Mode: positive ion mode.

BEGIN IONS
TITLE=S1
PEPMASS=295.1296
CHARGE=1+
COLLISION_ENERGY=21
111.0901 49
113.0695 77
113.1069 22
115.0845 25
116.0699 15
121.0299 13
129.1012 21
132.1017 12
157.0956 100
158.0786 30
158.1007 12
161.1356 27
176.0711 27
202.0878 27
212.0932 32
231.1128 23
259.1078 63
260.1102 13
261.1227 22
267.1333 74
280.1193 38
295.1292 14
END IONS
Precursor loses 2 H2O to 259.1078, CH2O2 + H2O to 231.1128. Fragments with one fitting formula: 157.0956 C7H13N2O2+, 129.1012 C6H13N2O+, 116.0699 C5H10NO2+, 113.1069 C6H13N2+, 113.0695 C5H9N2O+, 111.0901 C6H11N2+. Observed at 15.5 min.

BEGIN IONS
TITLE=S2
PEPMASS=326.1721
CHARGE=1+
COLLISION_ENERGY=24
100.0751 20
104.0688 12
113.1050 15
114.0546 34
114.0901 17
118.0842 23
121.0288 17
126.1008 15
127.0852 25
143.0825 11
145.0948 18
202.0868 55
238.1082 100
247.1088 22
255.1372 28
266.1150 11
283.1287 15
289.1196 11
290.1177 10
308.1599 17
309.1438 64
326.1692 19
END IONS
Fragments with one fitting formula: 127.0852 C6H11N2O+, 114.0901 C6H12NO+, 100.0751 C5H10NO+. Observed at 15.5 min.

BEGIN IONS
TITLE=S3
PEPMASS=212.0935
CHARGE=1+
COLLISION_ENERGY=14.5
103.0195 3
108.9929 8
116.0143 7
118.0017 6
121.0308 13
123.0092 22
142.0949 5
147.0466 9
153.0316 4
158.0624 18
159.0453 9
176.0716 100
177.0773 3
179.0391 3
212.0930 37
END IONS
Precursor loses 2 H2O to 176.0716, 3 H2O to 158.0624, C3H9NO2 to 121.0308. Tentative formulas, best first: C7H18NO4S+, score 0.12. Observed at 15.6 min.

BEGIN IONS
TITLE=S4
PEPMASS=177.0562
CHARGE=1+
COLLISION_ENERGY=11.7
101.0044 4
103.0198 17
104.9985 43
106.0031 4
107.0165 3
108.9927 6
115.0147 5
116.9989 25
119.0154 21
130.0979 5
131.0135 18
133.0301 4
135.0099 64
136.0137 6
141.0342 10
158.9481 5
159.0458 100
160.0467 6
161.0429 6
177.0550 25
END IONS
Reads as aluminium adduct ion (AlC5H12NO4+). Confidence 0.73. Observed at 15.6 min.

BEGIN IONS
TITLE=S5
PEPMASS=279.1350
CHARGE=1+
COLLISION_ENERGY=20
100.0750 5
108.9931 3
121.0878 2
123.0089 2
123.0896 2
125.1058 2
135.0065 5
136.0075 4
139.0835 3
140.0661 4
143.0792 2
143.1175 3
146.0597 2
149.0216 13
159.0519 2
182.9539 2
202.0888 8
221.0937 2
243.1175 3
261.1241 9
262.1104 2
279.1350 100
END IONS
Precursor loses H2O to 261.1241. Fragments with one fitting formula: 125.1058 C7H13N2+, 100.0750 C5H10NO+. Observed at 15.6 min.

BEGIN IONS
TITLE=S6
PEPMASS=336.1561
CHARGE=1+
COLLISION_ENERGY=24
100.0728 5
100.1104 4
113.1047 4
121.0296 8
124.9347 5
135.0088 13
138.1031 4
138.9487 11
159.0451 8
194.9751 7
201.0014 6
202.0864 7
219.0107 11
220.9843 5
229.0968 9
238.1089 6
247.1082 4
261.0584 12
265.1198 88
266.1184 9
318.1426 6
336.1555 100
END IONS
Tentative formulas, best first: C13H26N3O5S+, score 0.42. Observed at 15.6 min.

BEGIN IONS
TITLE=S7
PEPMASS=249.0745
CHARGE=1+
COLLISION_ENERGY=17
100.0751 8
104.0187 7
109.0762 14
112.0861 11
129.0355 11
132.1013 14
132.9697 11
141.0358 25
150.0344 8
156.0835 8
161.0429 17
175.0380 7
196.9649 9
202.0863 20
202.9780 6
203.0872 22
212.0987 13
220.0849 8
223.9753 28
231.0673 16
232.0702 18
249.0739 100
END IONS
Fragments with one fitting formula: 132.1013 C6H14NO2+, 112.0861 C5H10N3+, 100.0751 C5H10NO+. Observed at 15.7 min.

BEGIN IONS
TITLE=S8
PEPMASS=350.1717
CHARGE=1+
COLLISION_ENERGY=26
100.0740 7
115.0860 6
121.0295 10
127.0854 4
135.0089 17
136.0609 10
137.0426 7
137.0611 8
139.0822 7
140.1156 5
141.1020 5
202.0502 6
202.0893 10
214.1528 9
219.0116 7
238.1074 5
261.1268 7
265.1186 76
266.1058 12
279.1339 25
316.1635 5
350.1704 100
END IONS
Fragments with one fitting formula: 136.0609 C5H6N5+, 115.0860 C5H11N2O+. Observed at 15.7 min.

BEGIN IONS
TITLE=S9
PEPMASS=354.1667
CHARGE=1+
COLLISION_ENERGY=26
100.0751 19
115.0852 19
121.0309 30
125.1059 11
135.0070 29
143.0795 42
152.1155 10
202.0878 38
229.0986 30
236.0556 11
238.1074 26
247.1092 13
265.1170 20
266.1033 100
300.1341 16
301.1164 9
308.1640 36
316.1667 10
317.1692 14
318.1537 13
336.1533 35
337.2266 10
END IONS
Precursor loses 3 H2O to 300.1341. Fragments with one fitting formula: 125.1059 C7H13N2+, 115.0852 C5H11N2O+, 100.0751 C5H10NO+. Observed at 15.7 min.

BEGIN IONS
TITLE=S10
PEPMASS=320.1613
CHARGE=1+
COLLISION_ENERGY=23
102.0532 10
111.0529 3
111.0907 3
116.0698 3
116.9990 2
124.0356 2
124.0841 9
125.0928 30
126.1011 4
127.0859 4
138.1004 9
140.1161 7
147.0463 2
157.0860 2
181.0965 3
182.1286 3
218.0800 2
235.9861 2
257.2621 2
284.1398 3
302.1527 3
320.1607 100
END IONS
Fragments with one fitting formula: 127.0859 C6H11N2O+, 126.1011 C6H12N3+, 116.0698 C5H10NO2+, 111.0907 C6H11N2+. Observed at 15.7 min.

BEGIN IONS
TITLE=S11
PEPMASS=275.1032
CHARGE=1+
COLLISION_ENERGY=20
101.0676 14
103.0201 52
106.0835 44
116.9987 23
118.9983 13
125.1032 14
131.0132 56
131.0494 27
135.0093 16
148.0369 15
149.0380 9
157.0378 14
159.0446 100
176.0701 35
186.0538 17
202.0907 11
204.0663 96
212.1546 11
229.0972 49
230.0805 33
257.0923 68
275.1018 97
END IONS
Precursor loses H2O to 257.0923, CH2O2 to 229.0972. Observed at 15.7 min.

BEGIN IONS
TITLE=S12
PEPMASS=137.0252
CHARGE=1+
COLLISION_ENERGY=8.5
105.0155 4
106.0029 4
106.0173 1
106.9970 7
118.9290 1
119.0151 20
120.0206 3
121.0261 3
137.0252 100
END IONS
Likely formula C4H8O3S ([M+H]+, ion C4H9O3S+). Observed at 15.7 min.

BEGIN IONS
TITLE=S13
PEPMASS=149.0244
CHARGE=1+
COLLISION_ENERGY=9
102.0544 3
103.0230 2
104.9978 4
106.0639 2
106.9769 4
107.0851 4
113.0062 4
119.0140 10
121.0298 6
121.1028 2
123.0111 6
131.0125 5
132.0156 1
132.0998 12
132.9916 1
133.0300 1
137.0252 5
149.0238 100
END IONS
Precursor loses CO to 121.0298, CH2O to 119.0140, C3H6 to 106.9769. Fragments with one fitting formula: 102.0544 C4H8NO2+. Observed at 15.7 min.

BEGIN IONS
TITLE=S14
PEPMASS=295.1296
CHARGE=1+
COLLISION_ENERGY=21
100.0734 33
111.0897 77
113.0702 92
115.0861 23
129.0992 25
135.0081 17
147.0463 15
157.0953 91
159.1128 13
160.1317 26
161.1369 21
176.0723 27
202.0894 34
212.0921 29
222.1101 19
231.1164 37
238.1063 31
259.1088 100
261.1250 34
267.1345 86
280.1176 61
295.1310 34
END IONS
Precursor loses CO to 267.1345, 2 H2O to 259.1088. Fragments with one fitting formula: 160.1317 C8H18NO2+, 115.0861 C5H11N2O+, 113.0702 C5H9N2O+. Observed at 15.7 min.

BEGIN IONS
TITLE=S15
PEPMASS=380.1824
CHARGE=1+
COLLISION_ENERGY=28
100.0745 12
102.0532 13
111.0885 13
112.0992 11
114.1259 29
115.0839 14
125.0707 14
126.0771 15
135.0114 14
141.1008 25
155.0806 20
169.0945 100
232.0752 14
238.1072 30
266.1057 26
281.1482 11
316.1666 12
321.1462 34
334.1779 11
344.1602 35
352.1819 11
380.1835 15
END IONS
Precursor loses 2 H2O to 344.1602, CH2O2 to 334.1779, CH2O2 + H2O to 316.1666. Fragments with one fitting formula: 155.0806 C7H11N2O2+, 141.1008 C7H13N2O+, 100.0745 C5H10NO+. Observed at 15.7 min.

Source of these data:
Organism: Homo sapiens
MS platform: Agilent 6550 QTOF
Sample: method: HILIC positive mode; material: follicular fluid; fertility status: Control; sample source: Follicular fluid
Dataset: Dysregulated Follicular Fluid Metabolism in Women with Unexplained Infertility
